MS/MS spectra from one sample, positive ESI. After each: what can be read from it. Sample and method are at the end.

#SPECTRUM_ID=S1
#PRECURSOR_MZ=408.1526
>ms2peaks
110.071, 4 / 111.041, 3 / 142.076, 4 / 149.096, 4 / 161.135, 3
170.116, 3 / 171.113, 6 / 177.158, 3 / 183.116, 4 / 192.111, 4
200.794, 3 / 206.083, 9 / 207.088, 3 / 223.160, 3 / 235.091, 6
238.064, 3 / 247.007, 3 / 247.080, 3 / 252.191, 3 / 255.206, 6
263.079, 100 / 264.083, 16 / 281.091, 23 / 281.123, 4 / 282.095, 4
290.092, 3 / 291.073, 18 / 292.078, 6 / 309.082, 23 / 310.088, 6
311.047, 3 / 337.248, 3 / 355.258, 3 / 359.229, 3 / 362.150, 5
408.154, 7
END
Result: Ion C22H22N3O5+, likely [M+H]+ of C22H21N3O5; structure open. A better scan would help confirm this. tR 7.1 min.
Peak assignments: m/z 408.154 C22H22N3O5+ (precursor) | m/z 362.150 C21H20N3O3+ | m/z 309.082 C17H13N2O4+ | m/z 291.073 C17H11N2O3+ | m/z 281.091 C16H13N2O3+ | m/z 263.079 C16H11N2O2+ | m/z 171.113 C8H15N2O2+
Chance of each structure for C22H21N3O5 [M+H]+: CC(C)C(NC(=O)c1cc2c([nH]c3ccccc32)c(-c2ccc(CO)o2)n1)C(=O)O (in silico): 16% | something else: 84%

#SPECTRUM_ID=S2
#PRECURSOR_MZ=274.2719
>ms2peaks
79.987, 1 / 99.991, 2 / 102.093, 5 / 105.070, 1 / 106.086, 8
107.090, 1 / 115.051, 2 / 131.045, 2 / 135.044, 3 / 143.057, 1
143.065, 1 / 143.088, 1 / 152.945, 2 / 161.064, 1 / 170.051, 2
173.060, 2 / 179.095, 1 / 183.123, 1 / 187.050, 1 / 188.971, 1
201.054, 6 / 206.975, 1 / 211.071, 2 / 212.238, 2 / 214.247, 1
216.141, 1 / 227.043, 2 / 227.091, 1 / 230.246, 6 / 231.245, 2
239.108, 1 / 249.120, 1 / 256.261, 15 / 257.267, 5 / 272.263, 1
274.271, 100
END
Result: Best ion formula, uncertain: C16H36NO2+. tR 7.0 min.
Peak assignments: m/z 274.271 C16H36NO2+ (precursor) | m/z 256.261 C16H34NO+ | m/z 230.246 C14H32NO+ | m/z 212.238 C14H30N+ | m/z 106.086 C4H12NO2+ | m/z 102.093 C5H12NO+
Chance of each structure for C16H32O2 [M+NH4]+: Palmitic acid, CCCCCCCCCCCCCCCC(=O)O: 13% | something else: 87%

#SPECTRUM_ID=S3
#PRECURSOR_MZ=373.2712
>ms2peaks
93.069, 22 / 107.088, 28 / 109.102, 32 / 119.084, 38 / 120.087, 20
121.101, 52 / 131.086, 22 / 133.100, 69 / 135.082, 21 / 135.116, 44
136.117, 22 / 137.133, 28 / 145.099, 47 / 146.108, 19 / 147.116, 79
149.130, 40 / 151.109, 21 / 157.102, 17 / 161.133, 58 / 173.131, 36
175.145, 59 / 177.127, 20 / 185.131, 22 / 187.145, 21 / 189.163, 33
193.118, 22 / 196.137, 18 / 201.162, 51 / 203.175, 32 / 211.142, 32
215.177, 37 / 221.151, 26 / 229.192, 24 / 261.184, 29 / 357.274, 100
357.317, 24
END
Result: Best ion formula, uncertain: C24H37O3+. Likely class: Steroids and steroid derivatives. tR 7.6 min.
Peak assignments: m/z 261.184 C17H25O2+ | m/z 229.192 C17H25+ | m/z 221.151 C14H21O2+ | m/z 215.177 C16H23+ | m/z 201.162 C15H21+ | m/z 189.163 C14H21+ | m/z 185.131 C14H17+ | m/z 177.127 C12H17O+ | m/z 173.131 C13H17+ | m/z 161.133 C12H17+ | m/z 157.102 C12H13+ | m/z 151.109 C10H15O+ | m/z 147.116 C11H15+ | m/z 145.099 C11H13+ | m/z 137.133 C10H17+ | m/z 135.116 C10H15+ | m/z 133.100 C10H13+ | m/z 131.086 C10H11+ | m/z 121.101 C9H13+ | m/z 119.084 C9H11+ | m/z 109.102 C8H13+ | m/z 93.069 C7H9+

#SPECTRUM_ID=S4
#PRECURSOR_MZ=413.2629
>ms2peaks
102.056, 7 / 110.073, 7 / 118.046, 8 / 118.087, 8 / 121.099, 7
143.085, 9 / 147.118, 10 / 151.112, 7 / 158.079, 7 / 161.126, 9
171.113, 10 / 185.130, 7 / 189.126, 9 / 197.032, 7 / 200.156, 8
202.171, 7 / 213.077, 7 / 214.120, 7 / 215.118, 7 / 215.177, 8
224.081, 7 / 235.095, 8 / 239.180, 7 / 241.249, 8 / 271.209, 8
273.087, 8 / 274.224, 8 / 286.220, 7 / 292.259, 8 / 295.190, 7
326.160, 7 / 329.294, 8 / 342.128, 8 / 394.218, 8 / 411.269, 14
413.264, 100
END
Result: Best ion formula, uncertain: C24H38NaO4+. A better scan would help confirm this. tR 7.4 min.

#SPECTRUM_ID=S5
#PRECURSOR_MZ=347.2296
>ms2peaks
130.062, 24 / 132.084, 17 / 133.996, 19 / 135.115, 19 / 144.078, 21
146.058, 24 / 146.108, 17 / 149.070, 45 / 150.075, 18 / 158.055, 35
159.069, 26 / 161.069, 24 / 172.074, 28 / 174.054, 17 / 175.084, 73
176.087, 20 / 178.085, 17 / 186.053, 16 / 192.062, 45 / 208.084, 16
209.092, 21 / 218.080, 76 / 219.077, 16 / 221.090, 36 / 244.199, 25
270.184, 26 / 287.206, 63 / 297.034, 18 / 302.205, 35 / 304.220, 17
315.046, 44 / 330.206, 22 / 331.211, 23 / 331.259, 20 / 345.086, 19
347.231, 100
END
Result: Best ion formula, uncertain: C20H31N2O3+. A better scan would help confirm this. tR 7.1 min.
Peak assignments: m/z 347.231 C20H31N2O3+ (precursor) | m/z 330.206 C20H28NO3+ | m/z 270.184 C18H24NO+ | m/z 221.090 C11H13N2O3+ | m/z 219.077 C11H11N2O3+ | m/z 218.080 C12H12NO3+ | m/z 209.092 C10H13N2O3+ | m/z 192.062 C10H10NO3+ | m/z 186.053 C11H8NO2+ | m/z 178.085 C10H12NO2+ | m/z 175.084 C10H11N2O+ | m/z 174.054 C10H8NO2+ | m/z 172.074 C11H10NO+ | m/z 161.069 C9H9N2O+ | m/z 149.070 C8H9N2O+ | m/z 146.058 C9H8NO+ | m/z 135.115 C10H15+

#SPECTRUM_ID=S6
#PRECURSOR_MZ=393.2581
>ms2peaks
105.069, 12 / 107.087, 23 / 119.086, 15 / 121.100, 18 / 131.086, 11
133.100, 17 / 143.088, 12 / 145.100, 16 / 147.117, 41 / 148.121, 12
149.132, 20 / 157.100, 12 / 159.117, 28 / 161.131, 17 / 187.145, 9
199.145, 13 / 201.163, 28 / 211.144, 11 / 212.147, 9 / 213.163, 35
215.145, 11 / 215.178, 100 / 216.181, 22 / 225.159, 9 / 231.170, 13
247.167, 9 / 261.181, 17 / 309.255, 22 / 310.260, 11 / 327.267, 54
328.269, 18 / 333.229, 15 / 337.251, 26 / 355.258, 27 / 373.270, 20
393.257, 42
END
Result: Best ion formula, uncertain: C23H37O5+. A better scan would help confirm this. tR 7.4 min.
Peak assignments: m/z 393.257 C23H37O5+ (precursor) | m/z 261.181 C17H25O2+ | m/z 247.167 C16H23O2+ | m/z 215.178 C16H23+ | m/z 215.145 C15H19O+ | m/z 213.163 C16H21+ | m/z 201.163 C15H21+ | m/z 199.145 C15H19+ | m/z 161.131 C12H17+ | m/z 159.117 C12H15+ | m/z 157.100 C12H13+ | m/z 149.132 C11H17+ | m/z 147.117 C11H15+ | m/z 145.100 C11H13+ | m/z 133.100 C10H13+ | m/z 131.086 C10H11+ | m/z 121.100 C9H13+ | m/z 119.086 C9H11+ | m/z 105.069 C8H9+

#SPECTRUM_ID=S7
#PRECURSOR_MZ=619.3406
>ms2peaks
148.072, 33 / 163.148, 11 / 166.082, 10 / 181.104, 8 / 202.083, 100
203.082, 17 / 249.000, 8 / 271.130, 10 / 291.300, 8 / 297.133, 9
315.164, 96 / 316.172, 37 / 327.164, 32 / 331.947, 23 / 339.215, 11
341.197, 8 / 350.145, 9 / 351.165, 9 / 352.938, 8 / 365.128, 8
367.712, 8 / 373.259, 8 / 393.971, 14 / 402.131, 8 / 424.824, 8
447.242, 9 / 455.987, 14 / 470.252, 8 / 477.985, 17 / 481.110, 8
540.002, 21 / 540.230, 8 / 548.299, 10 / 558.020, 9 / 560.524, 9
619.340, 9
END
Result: Tentatively Stercobilinogen, CCC1C(=O)NC(Cc2[nH]c(Cc3[nH]c(CC4NC(=O)C(C)C4CC)c(C)c3CCC(=O)O)c(CCC(=O)O)c2C)C1C (C33H48N4O6, [M+Na]+). A better scan would help confirm this. tR 7.5 min.
Peak assignments: m/z 619.340 C33H48N4NaO6+ (precursor) | m/z 402.131 C22H21NNaO5+ | m/z 181.104 C6H14N4NaO+ | m/z 163.148 C12H19+
Chance of each structure for C33H48N4O6 [M+Na]+: Stercobilinogen, CCC1C(=O)NC(Cc2[nH]c(Cc3[nH]c(CC4NC(=O)C(C)C4CC)c(C)c3CCC(=O)O)c(CCC(=O)O)c2C)C1C: 65% | something else: 35%

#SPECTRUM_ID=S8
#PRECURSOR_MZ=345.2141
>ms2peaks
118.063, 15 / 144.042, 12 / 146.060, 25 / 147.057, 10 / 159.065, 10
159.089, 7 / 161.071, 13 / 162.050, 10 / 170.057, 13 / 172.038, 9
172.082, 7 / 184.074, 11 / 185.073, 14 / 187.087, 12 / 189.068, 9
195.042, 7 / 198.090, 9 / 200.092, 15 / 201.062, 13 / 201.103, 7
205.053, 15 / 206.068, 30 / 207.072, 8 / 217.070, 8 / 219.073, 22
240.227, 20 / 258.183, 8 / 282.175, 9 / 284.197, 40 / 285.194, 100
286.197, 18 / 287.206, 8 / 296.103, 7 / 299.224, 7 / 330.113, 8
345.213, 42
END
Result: Best ion formula, uncertain: C20H29N2O3+. A better scan would help confirm this. tR 7.3 min.
Peak assignments: m/z 345.213 C20H29N2O3+ (precursor) | m/z 285.194 C18H25N2O+ | m/z 284.197 C19H26NO+ | m/z 258.183 C17H24NO+ | m/z 201.103 C12H13N2O+ | m/z 198.090 C13H12NO+ | m/z 189.068 C15H9+ | m/z 187.087 C11H11N2O+ | m/z 184.074 C12H10NO+ | m/z 172.038 C10H6NO2+ | m/z 161.071 C9H9N2O+ | m/z 159.089 C10H11N2+ | m/z 146.060 C9H8NO+

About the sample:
Species: Homo sapiens
MS platform: maXis
Study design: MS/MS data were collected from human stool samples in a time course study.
Material: stool
Method: maXis instrument, MS/MS
Project: Human Stool Study from Human Stool
